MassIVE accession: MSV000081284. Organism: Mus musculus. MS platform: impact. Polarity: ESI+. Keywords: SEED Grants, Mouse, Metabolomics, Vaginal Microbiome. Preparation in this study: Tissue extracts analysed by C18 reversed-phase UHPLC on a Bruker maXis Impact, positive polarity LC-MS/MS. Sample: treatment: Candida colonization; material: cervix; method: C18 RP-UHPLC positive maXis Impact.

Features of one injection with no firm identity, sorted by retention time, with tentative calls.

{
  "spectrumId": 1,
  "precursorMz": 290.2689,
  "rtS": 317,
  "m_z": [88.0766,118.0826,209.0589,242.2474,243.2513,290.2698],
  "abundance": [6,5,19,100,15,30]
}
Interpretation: Best ion formula, uncertain: C16H36NO3+. The call may need more than this one scan. Estimated probability 0.74.
Annotated peaks: 242.2474 C15H32NO+ | 290.2698 C16H36NO3+ precursor
Possible structures for C16H36NO3 [M]+ (probability): dodecyl-hydroxy-bis(2-hydroxyethyl)azanium, CCCCCCCCCCCC[N+](O)(CCO)CCO (0.27) | none of these (0.73)

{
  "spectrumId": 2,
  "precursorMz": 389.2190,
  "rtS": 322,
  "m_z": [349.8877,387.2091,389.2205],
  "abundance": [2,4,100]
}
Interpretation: Best ion formula, uncertain: C21H25N8+. This scan alone may not settle the call.

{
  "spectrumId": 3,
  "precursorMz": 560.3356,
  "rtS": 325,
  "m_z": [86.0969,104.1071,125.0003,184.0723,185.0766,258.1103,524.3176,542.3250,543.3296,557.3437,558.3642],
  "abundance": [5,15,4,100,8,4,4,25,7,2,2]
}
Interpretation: C28H51NO8P+; most likely C28H50NO8P as [M+H]+. No structure assigned. Estimated probability 0.99.
Annotated peaks: 86.0969 C5H12N+ | 104.1071 C5H14NO+ | 125.0003 C2H6O4P+ | 184.0723 C5H15NO4P+ | 542.3250 C28H49NO7P+

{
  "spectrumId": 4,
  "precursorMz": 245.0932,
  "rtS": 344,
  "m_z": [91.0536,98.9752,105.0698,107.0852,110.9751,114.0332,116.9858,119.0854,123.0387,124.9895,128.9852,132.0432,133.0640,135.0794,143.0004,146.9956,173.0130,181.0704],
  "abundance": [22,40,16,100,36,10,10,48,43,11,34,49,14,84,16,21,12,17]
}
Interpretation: Fragments with one fitting formula: 119.0854 C9H11+, 107.0852 C8H11+, 105.0698 C8H9+, 91.0536 C7H7+. Often a marker: 91.0536 (benzyl or tropylium); isomers are possible. Ranked ion formulas (unconfirmed): C13H13N2O3+ (score 0.09, explains 48%). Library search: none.

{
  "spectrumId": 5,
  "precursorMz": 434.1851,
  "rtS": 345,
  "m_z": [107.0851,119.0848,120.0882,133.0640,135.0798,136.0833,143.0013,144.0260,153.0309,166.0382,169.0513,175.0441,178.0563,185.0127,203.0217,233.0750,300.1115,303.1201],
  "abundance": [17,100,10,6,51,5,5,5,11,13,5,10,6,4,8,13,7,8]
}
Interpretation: Fragments with one fitting formula: 119.0848 C9H11+, 107.0851 C8H11+. Formula: undetermined. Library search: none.

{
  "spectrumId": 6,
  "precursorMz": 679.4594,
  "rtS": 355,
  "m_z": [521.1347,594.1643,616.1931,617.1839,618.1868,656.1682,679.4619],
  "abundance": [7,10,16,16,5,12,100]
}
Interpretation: Best ion formula, uncertain: C33H68NaO12+. This ion alone may not settle the call.

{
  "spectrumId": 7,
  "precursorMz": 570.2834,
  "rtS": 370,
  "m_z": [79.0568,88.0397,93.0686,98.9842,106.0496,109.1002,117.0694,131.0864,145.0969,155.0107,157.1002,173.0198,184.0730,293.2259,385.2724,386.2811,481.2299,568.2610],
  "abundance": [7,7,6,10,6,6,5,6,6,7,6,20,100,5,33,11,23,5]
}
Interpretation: Likely the lipid LPS 22:6 (C28H44NO9P, [M+H]+). Estimated probability 0.81.
Annotated peaks: 88.0397 C3H6NO2+ | 93.0686 C7H9+ | 98.9842 H4O4P+ | 106.0496 C3H8NO3+ | 109.1002 C8H13+ | 117.0694 C9H9+ | 155.0107 C3H8O5P+ | 157.1002 C12H13+ | 173.0198 C3H10O6P+ | 184.0730 C5H15NO4P+ | 293.2259 C22H29+ | 385.2724 C25H37O3+ | 386.2811 C21H41NO3P+

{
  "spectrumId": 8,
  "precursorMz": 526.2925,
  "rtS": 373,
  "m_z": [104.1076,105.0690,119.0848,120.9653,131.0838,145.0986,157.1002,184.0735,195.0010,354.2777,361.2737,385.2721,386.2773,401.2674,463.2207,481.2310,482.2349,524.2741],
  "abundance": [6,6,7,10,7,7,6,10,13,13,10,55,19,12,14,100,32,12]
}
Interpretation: The ion is C27H45NO7P+. This scan alone may not settle the call. Estimated probability 0.98.
Annotated peaks: 104.1076 C5H14NO+ | 105.0690 C8H9+ | 119.0848 C9H11+ | 157.1002 C12H13+ | 184.0735 C5H15NO4P+ | 354.2777 C24H36NO+ | 361.2737 C23H37O3+ | 385.2721 C25H37O3+ | 401.2674 C25H37O4+ | 463.2207 C25H36O6P+ | 481.2310 C25H38O7P+

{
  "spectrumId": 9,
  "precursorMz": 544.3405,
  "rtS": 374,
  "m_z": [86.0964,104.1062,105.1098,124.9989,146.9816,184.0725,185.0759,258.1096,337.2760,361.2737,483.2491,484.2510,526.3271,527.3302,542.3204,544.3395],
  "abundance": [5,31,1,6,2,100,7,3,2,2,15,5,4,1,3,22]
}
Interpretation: Likely the lipid LPC 20:4 (C28H50NO7P, [M+H]+). Estimated probability 0.73.
Annotated peaks: 86.0964 C5H12N+ | 104.1062 C5H14NO+ | 124.9989 C2H6O4P+ | 184.0725 C5H15NO4P+ | 544.3395 C28H51NO7P+ precursor

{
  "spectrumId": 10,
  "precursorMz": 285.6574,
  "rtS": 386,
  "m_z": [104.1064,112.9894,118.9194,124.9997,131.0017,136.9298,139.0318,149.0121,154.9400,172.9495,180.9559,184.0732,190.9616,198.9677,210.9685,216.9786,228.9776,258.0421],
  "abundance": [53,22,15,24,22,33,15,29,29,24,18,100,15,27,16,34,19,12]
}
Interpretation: Likely inorganic or metal-containing ion. This scan alone may not settle the call. Estimated probability 0.76.

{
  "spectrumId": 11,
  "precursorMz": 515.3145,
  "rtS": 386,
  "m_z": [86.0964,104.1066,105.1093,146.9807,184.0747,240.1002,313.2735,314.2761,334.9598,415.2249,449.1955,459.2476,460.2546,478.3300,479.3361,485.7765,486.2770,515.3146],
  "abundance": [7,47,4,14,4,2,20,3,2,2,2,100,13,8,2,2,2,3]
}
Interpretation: Fragments with one fitting formula: 104.1066 C5H14NO+, 86.0964 C5H12N+. Often a marker: 104.1066 (choline); isomers are possible. Formula: undetermined. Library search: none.

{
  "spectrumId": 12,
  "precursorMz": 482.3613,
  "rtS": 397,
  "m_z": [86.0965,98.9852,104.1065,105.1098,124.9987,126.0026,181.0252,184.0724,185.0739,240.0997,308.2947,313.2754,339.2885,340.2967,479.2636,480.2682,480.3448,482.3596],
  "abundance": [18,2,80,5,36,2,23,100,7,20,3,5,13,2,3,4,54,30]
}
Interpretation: Likely the lipid LPC O-16:0 (C24H52NO6P, [M+H]+). Estimated probability 0.75.
Annotated peaks: 86.0965 C5H12N+ | 104.1065 C5H14NO+ | 124.9987 C2H6O4P+ | 181.0252 C5H10O5P+ | 184.0724 C5H15NO4P+ | 339.2885 C21H39O3+ | 482.3596 C24H53NO6P+ precursor

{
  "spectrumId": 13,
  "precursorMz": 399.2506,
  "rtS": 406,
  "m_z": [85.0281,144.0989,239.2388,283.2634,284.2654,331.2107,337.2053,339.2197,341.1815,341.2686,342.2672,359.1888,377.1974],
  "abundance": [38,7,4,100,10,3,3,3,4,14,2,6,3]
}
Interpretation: The ion is C18H40O7P+. This ion alone may not settle the call. Some main peaks are unassigned, so the spectrum may be mixed.

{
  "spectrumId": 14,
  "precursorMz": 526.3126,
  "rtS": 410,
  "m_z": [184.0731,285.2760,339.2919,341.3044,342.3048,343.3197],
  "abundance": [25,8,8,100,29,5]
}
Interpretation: Tentatively the lipid LPS 18:0 (C24H48NO9P, [M+H]+). Estimated probability 0.58.
Annotated peaks: 184.0731 C5H15NO4P+ | 341.3044 C21H41O3+ | 343.3197 C21H43O3+

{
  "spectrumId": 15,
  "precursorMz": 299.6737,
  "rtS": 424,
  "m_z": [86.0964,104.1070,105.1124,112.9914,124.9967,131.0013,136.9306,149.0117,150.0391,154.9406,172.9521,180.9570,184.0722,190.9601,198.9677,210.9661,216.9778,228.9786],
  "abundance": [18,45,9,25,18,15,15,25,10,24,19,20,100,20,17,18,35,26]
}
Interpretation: Fragments with one fitting formula: 86.0964 C5H12N+. Formula: undetermined. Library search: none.
